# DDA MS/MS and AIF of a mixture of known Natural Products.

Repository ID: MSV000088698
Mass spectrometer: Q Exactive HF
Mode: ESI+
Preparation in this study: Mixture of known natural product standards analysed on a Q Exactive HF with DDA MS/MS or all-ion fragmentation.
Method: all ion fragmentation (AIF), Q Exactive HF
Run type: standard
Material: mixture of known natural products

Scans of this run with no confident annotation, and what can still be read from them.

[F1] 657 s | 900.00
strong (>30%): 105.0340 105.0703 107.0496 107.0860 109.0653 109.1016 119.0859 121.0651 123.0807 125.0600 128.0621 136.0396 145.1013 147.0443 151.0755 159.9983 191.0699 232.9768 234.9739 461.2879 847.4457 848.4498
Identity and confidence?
Small ions: 151.0755 C9H11O2+, 145.1013 C11H13+, 125.0600 C7H9O2+, 123.0807 C8H11O+, 121.0651 C8H9O+, 119.0859 C9H11+, 109.1016 C8H13+, 109.0653 C7H9O+, 107.0860 C8H11+, 107.0496 C7H7O+, 105.0703 C8H9+.

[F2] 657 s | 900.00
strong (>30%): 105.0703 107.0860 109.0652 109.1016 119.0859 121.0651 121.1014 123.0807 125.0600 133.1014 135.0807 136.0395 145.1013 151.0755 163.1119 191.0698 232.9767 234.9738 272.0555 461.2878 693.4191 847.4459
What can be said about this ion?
Small ions: 163.1119 C11H15O+, 151.0755 C9H11O2+, 145.1013 C11H13+, 135.0807 C9H11O+, 133.1014 C10H13+, 125.0600 C7H9O2+, 123.0807 C8H11O+, 121.1014 C9H13+, 121.0651 C8H9O+, 119.0859 C9H11+, 109.1016 C8H13+, 109.0652 C7H9O+, 107.0860 C8H11+, 105.0703 C8H9+.

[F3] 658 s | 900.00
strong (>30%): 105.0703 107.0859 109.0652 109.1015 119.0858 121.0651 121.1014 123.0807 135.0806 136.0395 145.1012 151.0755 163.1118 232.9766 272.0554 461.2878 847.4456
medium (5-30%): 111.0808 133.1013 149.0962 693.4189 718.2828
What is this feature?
Small ions: 163.1118 C11H15O+, 151.0755 C9H11O2+, 149.0962 C10H13O+, 145.1012 C11H13+, 135.0806 C9H11O+, 133.1013 C10H13+, 123.0807 C8H11O+, 121.1014 C9H13+, 121.0651 C8H9O+, 119.0858 C9H11+, 111.0808 C7H11O+, 109.1015 C8H13+, 109.0652 C7H9O+, 107.0859 C8H11+, 105.0703 C8H9+.

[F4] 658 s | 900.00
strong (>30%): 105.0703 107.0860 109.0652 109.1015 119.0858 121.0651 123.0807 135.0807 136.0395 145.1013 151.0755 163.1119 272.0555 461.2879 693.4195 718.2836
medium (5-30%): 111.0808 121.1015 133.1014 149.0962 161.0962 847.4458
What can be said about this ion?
Small ions: 163.1119 C11H15O+, 151.0755 C9H11O2+, 149.0962 C10H13O+, 145.1013 C11H13+, 135.0807 C9H11O+, 133.1014 C10H13+, 123.0807 C8H11O+, 121.1015 C9H13+, 121.0651 C8H9O+, 119.0858 C9H11+, 111.0808 C7H11O+, 109.1015 C8H13+, 109.0652 C7H9O+, 107.0860 C8H11+, 105.0703 C8H9+.

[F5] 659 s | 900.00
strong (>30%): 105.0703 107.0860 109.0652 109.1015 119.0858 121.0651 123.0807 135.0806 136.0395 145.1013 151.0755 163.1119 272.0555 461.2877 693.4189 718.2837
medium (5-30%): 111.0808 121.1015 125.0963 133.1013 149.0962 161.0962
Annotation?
Small ions: 163.1119 C11H15O+, 151.0755 C9H11O2+, 149.0962 C10H13O+, 145.1013 C11H13+, 135.0806 C9H11O+, 133.1013 C10H13+, 125.0963 C8H13O+, 123.0807 C8H11O+, 121.1015 C9H13+, 121.0651 C8H9O+, 119.0858 C9H11+, 111.0808 C7H11O+, 109.1015 C8H13+, 109.0652 C7H9O+, 107.0860 C8H11+, 105.0703 C8H9+.

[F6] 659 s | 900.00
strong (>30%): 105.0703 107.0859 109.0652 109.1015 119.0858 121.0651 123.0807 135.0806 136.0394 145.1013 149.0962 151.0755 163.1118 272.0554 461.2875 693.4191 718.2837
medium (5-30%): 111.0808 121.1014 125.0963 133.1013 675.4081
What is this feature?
Small ions: 163.1118 C11H15O+, 151.0755 C9H11O2+, 149.0962 C10H13O+, 145.1013 C11H13+, 135.0806 C9H11O+, 133.1013 C10H13+, 125.0963 C8H13O+, 123.0807 C8H11O+, 121.1014 C9H13+, 121.0651 C8H9O+, 119.0858 C9H11+, 111.0808 C7H11O+, 109.1015 C8H13+, 109.0652 C7H9O+, 107.0859 C8H11+, 105.0703 C8H9+.

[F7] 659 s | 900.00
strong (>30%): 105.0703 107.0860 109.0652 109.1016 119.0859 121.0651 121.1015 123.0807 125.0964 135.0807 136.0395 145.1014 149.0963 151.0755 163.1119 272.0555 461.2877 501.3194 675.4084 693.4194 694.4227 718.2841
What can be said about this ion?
Small ions: 163.1119 C11H15O+, 151.0755 C9H11O2+, 149.0963 C10H13O+, 145.1014 C11H13+, 135.0807 C9H11O+, 125.0964 C8H13O+, 123.0807 C8H11O+, 121.1015 C9H13+, 121.0651 C8H9O+, 119.0859 C9H11+, 109.1016 C8H13+, 109.0652 C7H9O+, 107.0860 C8H11+, 105.0703 C8H9+.

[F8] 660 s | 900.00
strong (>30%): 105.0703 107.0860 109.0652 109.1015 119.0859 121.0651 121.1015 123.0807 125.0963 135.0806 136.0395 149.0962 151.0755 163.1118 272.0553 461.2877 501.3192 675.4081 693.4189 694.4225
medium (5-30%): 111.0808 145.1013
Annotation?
Small ions: 163.1118 C11H15O+, 151.0755 C9H11O2+, 149.0962 C10H13O+, 145.1013 C11H13+, 135.0806 C9H11O+, 125.0963 C8H13O+, 123.0807 C8H11O+, 121.1015 C9H13+, 121.0651 C8H9O+, 119.0859 C9H11+, 111.0808 C7H11O+, 109.1015 C8H13+, 109.0652 C7H9O+, 107.0860 C8H11+, 105.0703 C8H9+.

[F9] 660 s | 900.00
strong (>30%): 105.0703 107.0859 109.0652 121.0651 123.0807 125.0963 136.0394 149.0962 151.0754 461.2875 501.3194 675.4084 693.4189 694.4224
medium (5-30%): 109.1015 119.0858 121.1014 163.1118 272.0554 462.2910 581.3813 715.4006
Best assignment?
Small ions: 163.1118 C11H15O+, 151.0754 C9H11O2+, 149.0962 C10H13O+, 125.0963 C8H13O+, 123.0807 C8H11O+, 121.1014 C9H13+, 121.0651 C8H9O+, 119.0858 C9H11+, 109.1015 C8H13+, 109.0652 C7H9O+, 107.0859 C8H11+, 105.0703 C8H9+.

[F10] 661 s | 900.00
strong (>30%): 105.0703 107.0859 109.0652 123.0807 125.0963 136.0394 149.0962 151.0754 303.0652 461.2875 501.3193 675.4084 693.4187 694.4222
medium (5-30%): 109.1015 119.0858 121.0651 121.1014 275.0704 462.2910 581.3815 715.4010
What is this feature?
Small ions: 151.0754 C9H11O2+, 149.0962 C10H13O+, 125.0963 C8H13O+, 123.0807 C8H11O+, 121.1014 C9H13+, 121.0651 C8H9O+, 119.0858 C9H11+, 109.1015 C8H13+, 109.0652 C7H9O+, 107.0859 C8H11+, 105.0703 C8H9+.

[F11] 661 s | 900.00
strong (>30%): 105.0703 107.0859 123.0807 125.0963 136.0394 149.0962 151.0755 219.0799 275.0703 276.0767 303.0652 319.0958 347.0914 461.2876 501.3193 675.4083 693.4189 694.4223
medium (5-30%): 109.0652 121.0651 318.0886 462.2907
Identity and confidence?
Small ions: 151.0755 C9H11O2+, 149.0962 C10H13O+, 125.0963 C8H13O+, 123.0807 C8H11O+, 121.0651 C8H9O+, 109.0652 C7H9O+, 107.0859 C8H11+, 105.0703 C8H9+.

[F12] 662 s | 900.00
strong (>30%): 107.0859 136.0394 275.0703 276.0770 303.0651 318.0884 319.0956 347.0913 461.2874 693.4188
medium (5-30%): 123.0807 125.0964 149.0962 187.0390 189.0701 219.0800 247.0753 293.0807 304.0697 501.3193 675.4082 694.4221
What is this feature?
Small ions: 149.0962 C10H13O+, 125.0964 C8H13O+, 123.0807 C8H11O+, 107.0859 C8H11+.

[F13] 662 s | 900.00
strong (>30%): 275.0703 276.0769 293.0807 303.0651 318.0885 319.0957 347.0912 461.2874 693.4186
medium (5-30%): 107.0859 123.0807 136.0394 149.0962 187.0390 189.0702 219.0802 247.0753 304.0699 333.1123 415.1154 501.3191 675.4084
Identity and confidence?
Small ions: 149.0962 C10H13O+, 123.0807 C8H11O+, 107.0859 C8H11+.

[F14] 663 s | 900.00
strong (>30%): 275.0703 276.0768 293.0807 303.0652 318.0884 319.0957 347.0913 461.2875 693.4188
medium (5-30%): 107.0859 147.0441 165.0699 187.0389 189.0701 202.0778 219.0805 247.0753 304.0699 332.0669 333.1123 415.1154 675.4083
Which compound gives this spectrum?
Small ions: 107.0859 C8H11+.

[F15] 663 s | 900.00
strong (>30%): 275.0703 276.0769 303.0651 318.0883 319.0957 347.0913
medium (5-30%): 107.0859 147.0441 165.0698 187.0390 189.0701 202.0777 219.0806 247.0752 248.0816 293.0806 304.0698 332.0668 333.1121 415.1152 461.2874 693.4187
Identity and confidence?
Small ions: 107.0859 C8H11+.

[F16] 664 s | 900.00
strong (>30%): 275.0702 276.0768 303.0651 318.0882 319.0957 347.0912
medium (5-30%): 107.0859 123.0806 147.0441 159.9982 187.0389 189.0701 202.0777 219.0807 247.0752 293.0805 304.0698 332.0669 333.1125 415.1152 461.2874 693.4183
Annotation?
Small ions: 123.0806 C8H11O+, 107.0859 C8H11+.

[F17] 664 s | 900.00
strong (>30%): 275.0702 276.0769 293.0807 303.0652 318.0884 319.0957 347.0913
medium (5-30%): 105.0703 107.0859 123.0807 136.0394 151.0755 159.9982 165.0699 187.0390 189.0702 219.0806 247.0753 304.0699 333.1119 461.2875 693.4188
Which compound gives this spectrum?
Small ions: 151.0755 C9H11O2+, 123.0807 C8H11O+, 107.0859 C8H11+, 105.0703 C8H9+.

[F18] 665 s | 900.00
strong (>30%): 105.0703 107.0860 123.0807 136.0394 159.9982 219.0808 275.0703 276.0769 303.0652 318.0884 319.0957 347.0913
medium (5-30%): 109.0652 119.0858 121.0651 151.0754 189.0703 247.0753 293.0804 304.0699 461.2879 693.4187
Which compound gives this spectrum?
Small ions: 151.0754 C9H11O2+, 123.0807 C8H11O+, 121.0651 C8H9O+, 119.0858 C9H11+, 109.0652 C7H9O+, 107.0860 C8H11+, 105.0703 C8H9+.

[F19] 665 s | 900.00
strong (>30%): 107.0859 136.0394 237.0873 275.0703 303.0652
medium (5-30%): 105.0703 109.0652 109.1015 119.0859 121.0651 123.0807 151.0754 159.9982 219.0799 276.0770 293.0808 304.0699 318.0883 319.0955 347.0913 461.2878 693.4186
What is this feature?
Small ions: 151.0754 C9H11O2+, 123.0807 C8H11O+, 121.0651 C8H9O+, 119.0859 C9H11+, 109.1015 C8H13+, 109.0652 C7H9O+, 107.0859 C8H11+, 105.0703 C8H9+.

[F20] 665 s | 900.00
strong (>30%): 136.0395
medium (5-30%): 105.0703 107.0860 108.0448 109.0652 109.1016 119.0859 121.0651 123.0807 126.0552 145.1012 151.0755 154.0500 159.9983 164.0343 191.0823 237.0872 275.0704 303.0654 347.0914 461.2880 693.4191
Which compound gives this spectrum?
Small ions: 154.0500 C7H8NO3+, 151.0755 C9H11O2+, 145.1012 C11H13+, 126.0552 C6H8NO2+, 123.0807 C8H11O+, 121.0651 C8H9O+, 119.0859 C9H11+, 109.1016 C8H13+, 109.0652 C7H9O+, 108.0448 C6H6NO+, 107.0860 C8H11+, 105.0703 C8H9+.

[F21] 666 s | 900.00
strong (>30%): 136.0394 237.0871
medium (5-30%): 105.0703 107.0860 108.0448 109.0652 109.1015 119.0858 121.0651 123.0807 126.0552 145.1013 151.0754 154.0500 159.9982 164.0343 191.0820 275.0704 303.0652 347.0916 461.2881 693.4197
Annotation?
Small ions: 154.0500 C7H8NO3+, 151.0754 C9H11O2+, 145.1013 C11H13+, 126.0552 C6H8NO2+, 123.0807 C8H11O+, 121.0651 C8H9O+, 119.0858 C9H11+, 109.1015 C8H13+, 109.0652 C7H9O+, 108.0448 C6H6NO+, 107.0860 C8H11+, 105.0703 C8H9+.

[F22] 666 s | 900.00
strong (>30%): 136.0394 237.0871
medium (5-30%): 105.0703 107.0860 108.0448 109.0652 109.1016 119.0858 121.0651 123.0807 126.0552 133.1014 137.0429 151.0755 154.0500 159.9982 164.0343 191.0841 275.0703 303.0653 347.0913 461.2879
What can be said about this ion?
Small ions: 154.0500 C7H8NO3+, 151.0755 C9H11O2+, 133.1014 C10H13+, 126.0552 C6H8NO2+, 123.0807 C8H11O+, 121.0651 C8H9O+, 119.0858 C9H11+, 109.1016 C8H13+, 109.0652 C7H9O+, 108.0448 C6H6NO+, 107.0860 C8H11+, 105.0703 C8H9+.
